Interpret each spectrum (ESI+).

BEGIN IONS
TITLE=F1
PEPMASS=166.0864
77.0391 5 C6H5+ phenyl
79.0536 6 C6H7+ (C3H5NO2 lost)
84.9600 32
91.0540 10 C7H7+ benzyl/tropylium
93.0691 10 C7H9+ (C2H3NO2 lost)
103.0553 67
104.0565 6
120.0808 100 C8H10N+ phenylalanine immonium
121.0834 8
END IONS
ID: [M+H]+ of C9H11NO2, probably Phenylalanine, NC(Cc1ccccc1)C(=O)O. This scan alone may not settle the call. (p = 0.85). Elutes at 1.8 min.
Structure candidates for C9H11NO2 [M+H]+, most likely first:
  Phenylalanine, NC(Cc1ccccc1)C(=O)O, p=0.85
  not listed, p=0.15

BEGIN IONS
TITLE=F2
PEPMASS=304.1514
84.0798 35
86.0594 11 C4H8NO+
86.0970 100 C5H12N+
87.1010 12
91.0549 16 C7H7+
99.0564 10
110.0676 16
116.0710 22 C5H10NO2+
120.0810 11 C8H10N+
122.0737 13 C8H10O+•
127.0483 16
129.1026 15 C6H13N2O+
132.1020 57 C6H14NO2+
143.1188 21 C7H15N2O+
145.0598 28
159.1143 15
189.1229 26 C8H17N2O3+
245.1288 12
END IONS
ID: Best ion formula, uncertain: C12H22N3O6+. (p = 0.56). Elutes at 1.9 min.
Structure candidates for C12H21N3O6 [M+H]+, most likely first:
  Asp-Gly-Ile, CCC(C)C(NC(=O)CNC(=O)C(N)CC(=O)O)C(=O)O, p=0.07
  Asp-Gly-Leu, CC(C)CC(NC(=O)CNC(=O)C(N)CC(=O)O)C(=O)O, p=0.07
  Gly-Asp-Leu, CC(C)CC(NC(=O)C(CC(=O)O)NC(=O)CN)C(=O)O, p=0.07
  not listed, p=0.79

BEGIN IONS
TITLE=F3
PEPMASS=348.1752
84.0812 30 C5H10N+
102.0560 29 C4H8NO2+
110.0719 36 C5H8N3+
126.0536 43
130.0499 20 C5H8NO3+
130.0632 16
132.0793 16
132.1044 15
144.0655 16 C6H10NO3+
154.0526 23 C10H6N2+•
171.0768 44 C7H11N2O3+
181.0607 17 C8H9N2O3+
184.0478 16 C7H8N2O4+•
189.0873 100 C7H13N2O4+
217.0802 22
219.1366 19 C12H17N3O+•
243.1344 20 C11H19N2O4+
255.1138 15
END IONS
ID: Best ion formula, uncertain: C14H26N3O7+. This scan alone may not settle the call. (p = 0.71). Elutes at 1.9 min.

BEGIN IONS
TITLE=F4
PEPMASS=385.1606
81.0341 14 C5H5O+
86.0965 11 C5H12N+
108.0472 12
120.0823 36
138.0586 12
162.0768 17 C6H12NO4+
166.0876 16
183.1507 12
188.0583 15 C10H8N2O2+•
215.1392 23 C10H19N2O3+
244.0957 11 C14H14NO3+
252.0709 100 C8H14NO8+
255.1149 29
256.1165 16
270.1921 11
274.1068 11 C15H16NO4+
301.1208 54
313.1293 11 C15H21O7+ (C2H4N2O lost)
END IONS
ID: Ion C17H25N2O8+, likely [M+H]+ of C17H24N2O8; structure open. (p = 0.84). Elutes at 1.9 min.
Structure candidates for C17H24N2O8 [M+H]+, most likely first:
  O=C(CNCC(=O)C(O)C(O)C(O)CO)NC(Cc1ccccc1)C(=O)O (in silico), p=0.17
  not listed, p=0.83

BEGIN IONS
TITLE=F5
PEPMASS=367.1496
110.0708 85
118.0646 17 C8H8N+
130.0650 28 C9H8N+
132.0829 20
144.0800 36 C10H10N+
146.0610 82 C9H8NO+
156.0814 29 C11H10N+
168.0812 20 C12H10N+
178.1329 50
183.0934 15
188.0707 100 C11H10NO2+
189.0742 21
223.1545 36
224.1572 12
229.0955 39 C10H15NO5+•
258.1128 14 C15H16NO3+
276.1204 17
332.1151 22 C17H18NO6+ (H2O + NH3 lost)
END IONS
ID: [M+H]+ of C17H22N2O7; a weak lead is 1-beta-D-Glucopyranosyl-L-tryptophan, NC(Cc1cn(C2OC(CO)C(O)C(O)C2O)c2ccccc12)C(=O)O or something close to it. (p = 0.70). Elutes at 1.9 min.
Structure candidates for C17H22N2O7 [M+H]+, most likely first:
  1-beta-D-Glucopyranosyl-L-tryptophan, NC(Cc1cn(C2OC(CO)C(O)C(O)C2O)c2ccccc12)C(=O)O, p=0.16
  Tryptophan 2-C-mannoside, NC(Cc1c(C2OC(CO)C(O)C(O)C2O)[nH]c2ccccc12)C(=O)O, p=0.05
  not listed, p=0.79

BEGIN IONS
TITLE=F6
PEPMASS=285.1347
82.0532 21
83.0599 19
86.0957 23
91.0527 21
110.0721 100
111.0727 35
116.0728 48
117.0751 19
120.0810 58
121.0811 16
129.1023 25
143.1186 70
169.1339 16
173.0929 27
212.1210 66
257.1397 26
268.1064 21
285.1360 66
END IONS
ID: Best ion formula, uncertain: C15H17N4O2+. Elutes at 1.9 min.

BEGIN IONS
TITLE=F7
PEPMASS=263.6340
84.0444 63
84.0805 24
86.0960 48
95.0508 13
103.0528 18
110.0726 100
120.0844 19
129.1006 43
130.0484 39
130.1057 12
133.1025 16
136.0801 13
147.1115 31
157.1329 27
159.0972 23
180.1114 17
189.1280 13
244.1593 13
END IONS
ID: Unassigned. Elutes at 1.9 min.

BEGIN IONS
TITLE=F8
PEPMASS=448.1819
86.0957 22 C5H12N+
102.0578 21
120.0650 17 C4H10NO3+
130.0509 49 C5H8NO3+
132.0795 33
133.0608 21 C4H9N2O3+
159.0927 100 C10H11N2+
170.0603 44 C11H8NO+
174.0797 18 C10H10N2O+•
185.0779 16 C4H13N2O6+
202.0825 20 C7H12N3O4+
217.1291 27 C8H17N4O3+
221.1312 20
227.1384 42 C11H19N2O3+
269.1474 20
279.1349 19 C14H19N2O4+
285.0883 39 C15H13N2O4+
330.2158 57
END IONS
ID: Best ion formula, uncertain: C20H26N5O7+. (p = 0.52). Elutes at 1.9 min.
Structure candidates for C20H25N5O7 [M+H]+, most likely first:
  NC(=O)CCC(NC(=O)C(CC(=O)O)NC(=O)C(N)Cc1c[nH]c2ccccc12)C(=O)O, p=0.13
  NC(=O)CC(NC(=O)C(CCC(=O)O)NC(=O)C(N)Cc1c[nH]c2ccccc12)C(=O)O, p=0.06
  NC(=O)CC(NC(=O)C(N)CCC(=O)O)C(=O)NC(Cc1c[nH]c2ccccc12)C(=O)O, p=0.06
  not listed, p=0.75

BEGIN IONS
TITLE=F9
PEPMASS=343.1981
86.0965 38 C5H12N+
89.0462 8
116.0684 18
127.0577 8
127.0874 100 C6H11N2O+
128.0913 20
129.1030 10 C6H13N2O+
153.0673 9
155.0798 41
156.0877 14
157.0957 11
183.1061 11
183.1490 15 C10H19N2O+
199.1159 8
209.0991 11
227.1000 10
234.1284 8
244.1654 17 C11H22N3O3+ (C4H5NO2 lost)
END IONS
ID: Best ion formula, uncertain: C15H27N4O5+. (p = 0.53). Elutes at 1.9 min.

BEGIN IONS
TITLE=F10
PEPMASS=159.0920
90.9484 21
100.9333 8
103.0545 9 C8H7+ (C2H4N2 lost)
104.0489 8 C7H6N+ (C3H5N lost)
105.0678 14
115.0536 100 C9H7+ (CH4N2 lost)
116.0507 16
116.9294 9
116.9752 17
117.0567 73 C8H7N+•
118.0638 14
126.9524 10
130.0663 71
132.0818 92 C9H10N+ (HCN lost)
133.0791 11
140.0529 11
142.0645 36 C10H8N+ (NH3 lost)
142.9846 12
END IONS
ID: Ion C10H11N2+, likely [M+H]+ of C10H10N2; structure open. This scan alone may not settle the call. (p = 0.88). Elutes at 1.9 min.
Structure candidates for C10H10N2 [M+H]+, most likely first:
  1,2,3,4-tetrahydropyrrolo[2,3-b]indole, c1ccc2c3c([nH]c2c1)NCC3, p=0.35
  3-(aziridin-2-yl)-1H-indole, c1ccc2c(C3CN3)c[nH]c2c1, p=0.13
  2-(1H-indol-3-yl)ethanimine, N=CCc1c[nH]c2ccccc12, p=0.07
  not listed, p=0.45

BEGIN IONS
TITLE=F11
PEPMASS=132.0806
77.0377 5 C6H5+ (C3H5N lost)
78.9968 5
89.0392 5 C7H5+ (C2H5N lost)
90.0477 11
90.9038 5
90.9790 5
93.0542 5
95.0495 7
103.0548 37 C8H7+ (CH3N lost)
105.0721 9
112.9987 6
115.0552 22 C9H7+ (NH3 lost)
115.0827 7
116.0635 7
117.0573 100 C8H7N+•
118.0642 12 C8H8N+ (CH2 lost)
130.0650 32
132.0804 38 C9H10N+ precursor
END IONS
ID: The ion is C9H10N+. Class: Indoles and derivatives. This scan alone may not settle the call. (p = 0.98). Elutes at 2.0 min.

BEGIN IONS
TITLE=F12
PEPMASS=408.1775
132.0803 6 C9H10N+
136.0756 25 C8H10NO+
146.0598 28 C9H8NO+
182.0820 5 C9H12NO3+
188.0705 100 C11H10NO2+
189.0715 7
205.0985 13 C11H13N2O2+
245.1130 47 C10H17N2O5+
246.1161 8
248.0971 4
325.1205 6 C18H17N2O4+ (CH9NO3 lost)
END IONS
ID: [M+H]+ of C19H25N3O7; a weak lead is Tyr-Pro-Glu, NC(Cc1ccc(O)cc1)C(=O)N1CCCC1C(=O)NC(CCC(=O)O)C(=O)O or something close to it. (p = 0.51). Elutes at 2.0 min.
Structure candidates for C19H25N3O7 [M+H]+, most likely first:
  Tyr-Pro-Glu, NC(Cc1ccc(O)cc1)C(=O)N1CCCC1C(=O)NC(CCC(=O)O)C(=O)O, p=0.41
  not listed, p=0.59

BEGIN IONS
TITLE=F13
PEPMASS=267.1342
84.0424 9
84.0796 25
86.0979 10
103.0553 19 C8H7+
110.0678 13
120.0803 100 C8H10N+
121.0827 15
144.0805 21 C10H10N+
146.0611 59 C9H8NO+
147.0654 11
159.0898 13
160.1136 14
166.0848 36
183.1532 20
188.0749 26
206.0715 12
211.1501 9
236.1034 13
END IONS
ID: Ion C13H19N2O4+, likely [M+H]+ of C13H18N2O4; structure open. (p = 0.80). Elutes at 2.0 min.
Structure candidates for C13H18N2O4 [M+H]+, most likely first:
  H-Thr-Phe-OH, CC(O)C(N)C(=O)NC(Cc1ccccc1)C(=O)O, p=0.14
  not listed, p=0.86

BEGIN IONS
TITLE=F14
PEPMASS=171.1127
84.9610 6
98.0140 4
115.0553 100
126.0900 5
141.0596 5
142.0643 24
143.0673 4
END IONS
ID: Best ion formula, uncertain: C8H15N2O2+. Some main peaks are unassigned, so the spectrum may be mixed. Elutes at 2.0 min.

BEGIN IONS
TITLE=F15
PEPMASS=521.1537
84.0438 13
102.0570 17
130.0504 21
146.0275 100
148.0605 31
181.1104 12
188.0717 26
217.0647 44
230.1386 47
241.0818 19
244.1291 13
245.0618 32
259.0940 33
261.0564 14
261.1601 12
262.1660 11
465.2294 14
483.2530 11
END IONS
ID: Low-mass fragments fit 130.0504 C5H8NO3+, 84.0438 C4H6NO+. Elutes at 2.0 min.

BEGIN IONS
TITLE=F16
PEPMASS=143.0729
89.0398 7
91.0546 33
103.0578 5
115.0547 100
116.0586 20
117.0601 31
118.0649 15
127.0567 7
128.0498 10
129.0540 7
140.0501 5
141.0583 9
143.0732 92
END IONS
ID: Low-mass fragments fit 128.0498 C9H6N+, 115.0547 C9H7+. Elutes at 2.0 min.

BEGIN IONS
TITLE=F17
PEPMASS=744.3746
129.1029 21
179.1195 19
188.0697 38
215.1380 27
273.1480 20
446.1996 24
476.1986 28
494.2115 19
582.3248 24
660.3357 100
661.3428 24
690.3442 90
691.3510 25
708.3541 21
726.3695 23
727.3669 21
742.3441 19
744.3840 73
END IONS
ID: Mass differences fit 2 H2O to 708.3541, 3 H2O to 690.3442, C6H10O5 to 582.3248. Low-mass fragments fit 129.1029 C6H13N2O+. Elutes at 2.0 min.

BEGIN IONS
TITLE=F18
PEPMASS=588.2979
84.0438 12 C4H6NO+
129.1018 35 C6H13N2O+
136.0782 12
171.0698 11
174.1012 12
187.1046 24
201.1244 35 C9H17N2O3+
202.0834 28
203.0984 11
205.1004 13 C16H13+
208.0719 12 C9H10N3O3+
256.1308 25
259.1027 22
285.1210 100
303.1298 22
378.9763 12
409.6614 14
558.0131 14
END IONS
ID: Ion C24H42N7O10+, likely [M+H]+ of C24H41N7O10; structure open. This scan alone may not settle the call. (p = 0.87). Elutes at 2.1 min.

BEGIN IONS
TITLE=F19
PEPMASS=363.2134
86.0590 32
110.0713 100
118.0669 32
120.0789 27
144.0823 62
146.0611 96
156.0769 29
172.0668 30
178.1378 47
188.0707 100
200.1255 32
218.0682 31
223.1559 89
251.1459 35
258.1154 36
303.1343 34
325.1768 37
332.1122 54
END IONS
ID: Best ion formula, uncertain: C16H31N2O7+. This scan alone may not settle the call. Elutes at 2.1 min.

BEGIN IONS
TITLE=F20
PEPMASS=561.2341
114.0670 17 C4H8N3O+
155.0847 27 C12H11+
160.0733 19
171.0775 41
187.1091 21
187.9022 19
188.0705 72 C11H10NO2+
190.0747 18
199.1086 16
247.1109 100
248.1152 48
293.1554 17 C20H21O2+
301.1645 20
304.1322 44
370.7778 16
417.1811 58
482.2347 18
555.2446 22
END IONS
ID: [M+NH4]+ of C23H34N3O10P; probably phosphoramidon, CC(C)CC(NP(=O)(O)OC1OC(C)C(O)C(O)C1O)C(=O)NC(Cc1c[nH]c2ccccc12)C(=O)O or a near isomer. This scan alone may not settle the call. (p = 0.73). Elutes at 2.1 min.
Structure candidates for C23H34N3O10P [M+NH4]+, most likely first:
  phosphoramidon, CC(C)CC(NP(=O)(O)OC1OC(C)C(O)C(O)C1O)C(=O)NC(Cc1c[nH]c2ccccc12)C(=O)O, p=0.40
  not listed, p=0.60

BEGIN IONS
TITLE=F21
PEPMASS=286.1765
84.0427 9
84.0807 8 C5H10N+
110.0714 16 C5H8N3+
116.0721 14
120.0810 23 C8H10N+
127.0875 100 C6H11N2O+
128.0909 10
129.1007 10
137.0660 7
143.1175 32 C7H15N2O+
144.0788 6
155.0835 17
156.0821 7
183.1485 7 C10H19N2O+
225.1182 6
229.1579 48
230.1566 7
257.1454 7
END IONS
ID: Ion C13H24N3O4+, likely [M+H]+ of C13H23N3O4; structure open. This scan alone may not settle the call. (p = 0.84). Elutes at 2.1 min.
Structure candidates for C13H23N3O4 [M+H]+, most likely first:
  Gly-Pro-Ile, CCC(C)C(NC(=O)C1CCCN1C(=O)CN)C(=O)O, p=0.11
  Gly-Pro-Leu, CC(C)CC(NC(=O)C1CCCN1C(=O)CN)C(=O)O, p=0.07
  not listed, p=0.82

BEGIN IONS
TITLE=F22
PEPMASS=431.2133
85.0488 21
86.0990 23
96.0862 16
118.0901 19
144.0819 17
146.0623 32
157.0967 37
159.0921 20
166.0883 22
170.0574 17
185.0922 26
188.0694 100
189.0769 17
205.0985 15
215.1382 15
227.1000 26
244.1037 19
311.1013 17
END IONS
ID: Low-mass fragments fit 159.0921 C10H11N2+. Elutes at 2.1 min.

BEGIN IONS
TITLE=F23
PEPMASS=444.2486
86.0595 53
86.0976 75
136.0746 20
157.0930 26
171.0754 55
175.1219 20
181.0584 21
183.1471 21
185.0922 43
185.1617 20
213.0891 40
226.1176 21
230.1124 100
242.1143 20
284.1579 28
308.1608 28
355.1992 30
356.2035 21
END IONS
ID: Low-mass fragments fit 86.0595 C4H8NO+. Elutes at 2.1 min.

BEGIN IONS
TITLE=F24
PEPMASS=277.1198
84.0442 26 C4H6NO+
84.0815 22 C5H10N+
84.9584 11
86.0603 10 C4H8NO+
91.0514 15
100.0205 46
107.0490 9 C7H7O+
110.0696 10
112.0228 24
120.0808 100 C8H10N+
130.0320 14
130.0647 10 C9H8N+
136.0751 23 C8H10NO+
146.0257 10
158.0263 17
166.0870 23 C9H12NO2+
177.0770 14
244.1653 10
END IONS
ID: Ion C14H17N2O4+, likely [M+H]+ of C14H16N2O4; structure open. This scan alone may not settle the call. (p = 0.76). Elutes at 2.1 min.

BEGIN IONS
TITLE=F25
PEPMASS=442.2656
84.0428 14
86.0593 19 C4H8NO+
87.0585 16
115.0859 13 C5H11N2O+
129.1003 14
143.0815 32 C6H11N2O2+
157.0972 12 C7H13N2O2+
171.0734 74
185.0928 38 C8H13N2O3+
199.1025 16
213.0853 25 C7H11N5O3+•
230.1131 100 C9H16N3O4+
242.1157 23
244.1251 26 C5H18N5O6+
245.1304 19
284.1560 18 C8H22N5O6+
327.2093 15
373.2083 15 C16H29N4O6+ (C4H7N lost)
END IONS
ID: Best ion formula, uncertain: C20H36N5O6+. (p = 0.57). Elutes at 2.2 min.

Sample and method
Organism: Prevotella melaninogenica
Instrument: maXis
Preparation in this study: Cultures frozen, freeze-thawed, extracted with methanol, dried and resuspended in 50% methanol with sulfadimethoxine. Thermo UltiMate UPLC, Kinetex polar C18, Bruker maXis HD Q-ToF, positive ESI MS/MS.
Material: bacterial culture
Strain: Prevotella melaninogenica D18
Medium: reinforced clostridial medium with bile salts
Extract: methanol
Time: 72 h anaerobic incubation
Method: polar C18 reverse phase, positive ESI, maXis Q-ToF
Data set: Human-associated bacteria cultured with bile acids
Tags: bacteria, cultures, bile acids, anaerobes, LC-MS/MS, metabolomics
